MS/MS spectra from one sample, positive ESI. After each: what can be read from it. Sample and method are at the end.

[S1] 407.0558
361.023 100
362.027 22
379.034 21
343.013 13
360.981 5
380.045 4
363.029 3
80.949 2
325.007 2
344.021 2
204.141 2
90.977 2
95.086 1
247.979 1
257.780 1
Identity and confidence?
Tentative composition C25H11O6+. May be an in-source fragment. Much of the strong signal is not assigned to this ion. Elutes at 224 s.

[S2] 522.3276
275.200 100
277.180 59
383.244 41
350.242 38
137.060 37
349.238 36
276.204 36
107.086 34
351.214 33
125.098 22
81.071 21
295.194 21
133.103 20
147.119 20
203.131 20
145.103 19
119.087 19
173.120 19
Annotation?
Fragments with one fitting formula: 107.086 C8H11+. Elutes at 227 s.

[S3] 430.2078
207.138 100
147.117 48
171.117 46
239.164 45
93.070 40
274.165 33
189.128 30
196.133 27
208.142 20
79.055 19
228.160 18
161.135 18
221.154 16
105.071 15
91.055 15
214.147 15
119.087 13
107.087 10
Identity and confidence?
Main product ions: 207.138 C13H19O2+, 171.117 C13H15+, 147.117 C11H15+. Tentative composition C20H32NO9+. (p = 0.83). Elutes at 229 s.

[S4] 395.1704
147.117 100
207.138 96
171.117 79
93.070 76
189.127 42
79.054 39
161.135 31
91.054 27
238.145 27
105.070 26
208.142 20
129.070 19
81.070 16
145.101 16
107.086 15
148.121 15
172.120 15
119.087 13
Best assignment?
Fragments with one fitting formula: 171.117 C13H15+, 147.117 C11H15+, 129.070 C10H9+, 105.070 C8H9+, 93.070 C7H9+, 91.054 C7H7+, 81.070 C6H9+, 79.054 C6H7+. Commonly read as 91.054 (benzyl or tropylium), though other structures fit. Elutes at 236 s.

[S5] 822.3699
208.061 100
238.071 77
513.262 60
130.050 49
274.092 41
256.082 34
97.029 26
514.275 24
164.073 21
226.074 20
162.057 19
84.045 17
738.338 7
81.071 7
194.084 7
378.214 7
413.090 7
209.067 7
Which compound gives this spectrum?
Fragments with one fitting formula: 130.050 C5H8NO3+, 84.045 C4H6NO+, 81.071 C6H9+. Commonly read as 84.045 (glutamate or glutamine fragment), though other structures fit. Elutes at 237 s.

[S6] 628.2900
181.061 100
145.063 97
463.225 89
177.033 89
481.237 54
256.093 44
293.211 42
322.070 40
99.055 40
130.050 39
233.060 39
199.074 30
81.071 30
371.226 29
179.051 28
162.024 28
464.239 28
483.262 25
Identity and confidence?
Fragments with one fitting formula: 130.050 C5H8NO3+, 99.055 C4H7N2O+. Elutes at 242 s.

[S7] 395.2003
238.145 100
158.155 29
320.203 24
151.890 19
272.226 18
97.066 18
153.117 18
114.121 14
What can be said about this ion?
Formula candidates: C20H31N2O4S+ 0.17. Elutes at 247 s.

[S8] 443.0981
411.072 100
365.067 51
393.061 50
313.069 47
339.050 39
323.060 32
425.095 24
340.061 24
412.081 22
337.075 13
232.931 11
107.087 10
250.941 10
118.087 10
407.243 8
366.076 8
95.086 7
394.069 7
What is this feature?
Losses from the precursor: CH4O to 411.072. Assigned ions: 411.072 C21H15O9+, 393.061 C21H13O8+, 365.067 C20H13O7+. Ion C22H19O10+, likely [M+H]+ of C22H18O10; structure open. (p = 0.89). Elutes at 250 s.

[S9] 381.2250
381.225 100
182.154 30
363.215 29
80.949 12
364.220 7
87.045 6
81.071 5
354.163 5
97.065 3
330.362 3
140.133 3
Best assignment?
Losses from the precursor: H2O to 363.215. Tentative composition C19H34NaO6+. Another ion of the same compound would help confirm this. Elutes at 252 s.

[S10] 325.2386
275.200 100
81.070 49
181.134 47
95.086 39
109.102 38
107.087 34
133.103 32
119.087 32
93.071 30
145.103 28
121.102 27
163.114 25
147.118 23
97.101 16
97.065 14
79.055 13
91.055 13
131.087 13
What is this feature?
Tentative composition C19H33O4+. A better scan would help confirm this. Elutes at 252 s.

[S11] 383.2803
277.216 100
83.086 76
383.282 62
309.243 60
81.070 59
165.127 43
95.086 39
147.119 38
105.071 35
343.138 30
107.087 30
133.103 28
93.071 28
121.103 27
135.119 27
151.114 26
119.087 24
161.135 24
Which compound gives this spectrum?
Fragments with one fitting formula: 165.127 C11H17O+, 95.086 C7H11+, 83.086 C6H11+, 81.070 C6H9+. Formula candidates: C22H39O5+ 0.09. Elutes at 274 s.

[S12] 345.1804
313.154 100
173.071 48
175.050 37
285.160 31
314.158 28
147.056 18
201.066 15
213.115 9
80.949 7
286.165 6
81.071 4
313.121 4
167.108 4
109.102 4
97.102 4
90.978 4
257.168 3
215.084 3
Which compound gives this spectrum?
Losses from the precursor: CH4O to 313.154, C2H4O2 to 285.160. Formula candidates: C19H25N2O4+ 0.51. The first would be C19H24N2O4 as [M+H]+. Assuming C19H25N2O4+: main product ions: 313.154 C18H21N2O3+, 285.160 C17H21N2O2+, 201.066 C11H9N2O2+, 175.050 C9H7N2O2+, 173.071 C10H9N2O+, 147.056 C8H7N2O+. Elutes at 286 s.

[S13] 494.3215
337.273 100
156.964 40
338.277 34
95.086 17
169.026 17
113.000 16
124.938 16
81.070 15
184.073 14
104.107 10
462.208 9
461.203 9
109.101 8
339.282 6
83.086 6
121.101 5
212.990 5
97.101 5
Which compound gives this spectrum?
Peaks explained: 337.273 C21H37O3+, 169.026 C4H10O5P+, 113.000 CH6O4P+, 95.086 C7H11+. Likely the lipid LPE 19:1 (C24H48NO7P, [M+H]+). (p = 0.72). Elutes at 314 s.

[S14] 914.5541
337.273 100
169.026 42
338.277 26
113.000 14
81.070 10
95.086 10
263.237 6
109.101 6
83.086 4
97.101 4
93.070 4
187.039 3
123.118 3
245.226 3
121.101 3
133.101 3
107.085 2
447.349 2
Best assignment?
Ion C44H86NO14P2+, likely [2M+NH4]+ of C22H41O7P; structure open. Class: Glycerophospholipids. Another ion of the same compound would help confirm this. (p = 0.87). Elutes at 314 s.

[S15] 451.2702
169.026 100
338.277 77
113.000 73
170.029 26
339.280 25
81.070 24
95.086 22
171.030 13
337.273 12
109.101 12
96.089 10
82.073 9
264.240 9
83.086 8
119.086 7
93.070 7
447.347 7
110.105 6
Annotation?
Fragments with one fitting formula: 119.086 C9H11+, 109.101 C8H13+, 95.086 C7H11+, 93.070 C7H9+, 83.086 C6H11+, 81.070 C6H9+. Elutes at 315 s.

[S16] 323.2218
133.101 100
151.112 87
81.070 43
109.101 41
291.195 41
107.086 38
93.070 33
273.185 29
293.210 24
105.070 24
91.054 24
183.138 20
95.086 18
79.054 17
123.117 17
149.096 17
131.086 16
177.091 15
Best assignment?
Losses from the precursor: CH2O to 293.210, CH4O to 291.195. Fragments: 151.112 C10H15O+, 133.101 C10H13+, 81.070 C6H9+. Tentatively the lipid FA 18:4;O2 methyl ester (C19H30O4, [M+H]+). (p = 0.51). Elutes at 321 s.

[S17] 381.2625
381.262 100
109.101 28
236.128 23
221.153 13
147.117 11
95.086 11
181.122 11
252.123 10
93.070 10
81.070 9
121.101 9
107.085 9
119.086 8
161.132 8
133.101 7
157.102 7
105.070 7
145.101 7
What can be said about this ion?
Tentative composition C22H37O5+. A better scan would help confirm this. (p = 0.79). Elutes at 322 s.

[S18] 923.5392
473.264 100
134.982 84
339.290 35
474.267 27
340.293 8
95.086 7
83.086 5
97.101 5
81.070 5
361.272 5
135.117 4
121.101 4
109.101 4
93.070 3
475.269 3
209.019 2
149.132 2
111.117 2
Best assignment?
Tentatively CCCCCCCCC=CCCCCCCCC(=O)OCC(O)COP(=O)(O)OC or a related isomer (C22H43O7P, [2M+Na]+). Class: Glycerophospholipids. Another ion of the same compound would help confirm this. (p = 0.58). Elutes at 328 s.

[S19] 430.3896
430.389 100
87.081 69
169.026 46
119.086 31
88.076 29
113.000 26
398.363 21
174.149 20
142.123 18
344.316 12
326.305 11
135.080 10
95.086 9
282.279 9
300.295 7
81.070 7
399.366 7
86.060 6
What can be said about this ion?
Losses from the precursor: CH4O to 398.363. Assigned ions: 398.363 C24H48NO3+, 119.086 C9H11+, 88.076 C4H10NO+, 87.081 C5H11O+. Tentative composition C25H52NO4+. (p = 0.59). Elutes at 335 s.

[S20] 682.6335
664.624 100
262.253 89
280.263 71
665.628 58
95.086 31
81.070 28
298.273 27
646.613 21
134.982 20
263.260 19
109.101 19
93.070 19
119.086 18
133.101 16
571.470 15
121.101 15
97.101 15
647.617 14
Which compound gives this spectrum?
Losses from the precursor: H2O to 664.624, 2 H2O to 646.613. Peaks explained: 664.624 C42H82NO4+, 298.273 C18H36NO2+, 280.263 C18H34NO+, 262.253 C18H32N+, 95.086 C7H11+, 81.070 C6H9+. Likely the lipid Cer 42:1;O4 (C42H83NO5, [M+H]+). (p = 0.75). Elutes at 338 s.

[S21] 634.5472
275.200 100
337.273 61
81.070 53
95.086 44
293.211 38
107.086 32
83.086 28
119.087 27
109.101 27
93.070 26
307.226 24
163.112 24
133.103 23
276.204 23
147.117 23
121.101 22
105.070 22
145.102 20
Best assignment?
Fragments with one fitting formula: 147.117 C11H15+, 121.101 C9H13+, 109.101 C8H13+, 107.086 C8H11+, 95.086 C7H11+, 93.070 C7H9+, 83.086 C6H11+, 81.070 C6H9+. Elutes at 343 s.

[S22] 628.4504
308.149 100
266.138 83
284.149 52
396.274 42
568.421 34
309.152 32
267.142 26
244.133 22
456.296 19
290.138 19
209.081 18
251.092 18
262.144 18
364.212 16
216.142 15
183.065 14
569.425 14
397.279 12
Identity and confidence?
Unknown. Elutes at 350 s.

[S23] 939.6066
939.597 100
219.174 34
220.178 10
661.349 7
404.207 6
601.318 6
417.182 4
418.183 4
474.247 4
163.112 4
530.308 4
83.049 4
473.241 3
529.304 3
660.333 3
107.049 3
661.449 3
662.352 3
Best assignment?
Fragments with one fitting formula: 163.112 C11H15O+, 107.049 C7H7O+, 83.049 C5H7O+. Elutes at 360 s.

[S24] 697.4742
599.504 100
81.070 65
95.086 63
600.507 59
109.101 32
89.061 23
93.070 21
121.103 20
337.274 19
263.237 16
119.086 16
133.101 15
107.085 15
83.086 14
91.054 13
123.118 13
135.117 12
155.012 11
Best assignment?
Fragments with one fitting formula: 133.101 C10H13+, 119.086 C9H11+, 109.101 C8H13+, 107.085 C8H11+, 95.086 C7H11+, 93.070 C7H9+, 91.054 C7H7+, 81.070 C6H9+. Elutes at 368 s.

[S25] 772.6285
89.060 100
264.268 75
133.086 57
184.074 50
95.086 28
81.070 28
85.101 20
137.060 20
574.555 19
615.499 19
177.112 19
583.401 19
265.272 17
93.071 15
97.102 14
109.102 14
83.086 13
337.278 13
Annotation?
Fragments with one fitting formula: 137.060 C8H9O2+, 133.086 C6H13O3+, 95.086 C7H11+, 89.060 C4H9O2+, 85.101 C6H13+, 81.070 C6H9+. Commonly read as 133.086 (polyethylene glycol unit), 89.060 (polyethylene glycol unit), though other structures fit. Elutes at 373 s.

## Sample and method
Organism or sample type: Zea mays
Acquired on: Q-Exactive
Preparation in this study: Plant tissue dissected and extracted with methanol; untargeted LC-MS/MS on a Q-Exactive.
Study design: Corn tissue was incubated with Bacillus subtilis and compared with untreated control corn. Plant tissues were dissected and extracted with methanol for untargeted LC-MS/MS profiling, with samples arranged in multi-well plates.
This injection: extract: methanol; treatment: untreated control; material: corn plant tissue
Project: Corn-Bacillus Interaction V
MassIVE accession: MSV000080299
